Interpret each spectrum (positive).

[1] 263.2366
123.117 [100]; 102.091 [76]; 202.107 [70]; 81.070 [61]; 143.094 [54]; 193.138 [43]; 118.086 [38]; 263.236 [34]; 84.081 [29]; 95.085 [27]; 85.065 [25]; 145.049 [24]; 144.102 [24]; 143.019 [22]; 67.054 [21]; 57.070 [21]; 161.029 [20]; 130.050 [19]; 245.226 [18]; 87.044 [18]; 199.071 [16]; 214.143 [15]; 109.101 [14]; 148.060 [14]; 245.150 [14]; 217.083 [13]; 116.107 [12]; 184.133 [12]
Losses from the precursor: H2O to 245.226. Fragments with one fitting formula: 123.117 C9H15+, 109.101 C8H13+, 95.085 C7H11+, 85.065 C5H9O+, 81.070 C6H9+, 67.054 C5H7+, 57.070 C4H9+. No formula scored well. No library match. Elutes at 0.3 min.

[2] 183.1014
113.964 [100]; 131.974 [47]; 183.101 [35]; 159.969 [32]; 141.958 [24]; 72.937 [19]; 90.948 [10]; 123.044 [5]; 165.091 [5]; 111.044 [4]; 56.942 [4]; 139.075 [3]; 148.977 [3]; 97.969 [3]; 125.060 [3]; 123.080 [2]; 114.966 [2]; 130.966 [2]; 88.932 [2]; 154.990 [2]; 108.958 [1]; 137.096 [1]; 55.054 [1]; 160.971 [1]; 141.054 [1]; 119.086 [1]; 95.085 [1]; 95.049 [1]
Reads as inorganic or metal-containing ion. Elutes at 0.2 min.

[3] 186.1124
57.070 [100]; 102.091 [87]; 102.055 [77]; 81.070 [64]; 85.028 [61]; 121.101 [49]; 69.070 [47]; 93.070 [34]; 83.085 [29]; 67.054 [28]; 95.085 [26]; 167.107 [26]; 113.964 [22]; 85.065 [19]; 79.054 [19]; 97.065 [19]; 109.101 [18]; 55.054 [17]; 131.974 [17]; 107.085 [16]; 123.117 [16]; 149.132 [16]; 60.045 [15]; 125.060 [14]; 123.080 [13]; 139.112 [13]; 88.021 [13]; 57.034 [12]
Ion formula probably C9H16NO3+. Elutes at 0.1 min.
Fragment ions: 55.054 = C4H7+; 57.034 = C3H5O+; 57.070 = C4H9+; 60.045 = C2H6NO+; 67.054 = C5H7+; 69.070 = C5H9+; 79.054 = C6H7+; 81.070 = C6H9+; 83.085 = C6H11+; 85.028 = C4H5O2+; 85.065 = C5H9O+; 93.070 = C7H9+; 95.085 = C7H11+; 97.065 = C6H9O+; 102.055 = C4H8NO2+; 102.091 = C5H12NO+; 107.085 = C8H11+; 109.101 = C8H13+; 123.080 = C8H11O+; 125.060 = C7H9O2+

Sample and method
Organism or sample type: Alternaria
Instrument: Q Exactive
Run details: method: C18 reverse phase, positive ESI, Q Exactive; extract: ethyl acetate; time: 3 weeks; material: fungal culture extract
Data set: Chemical and Genetic Fungal Diversity
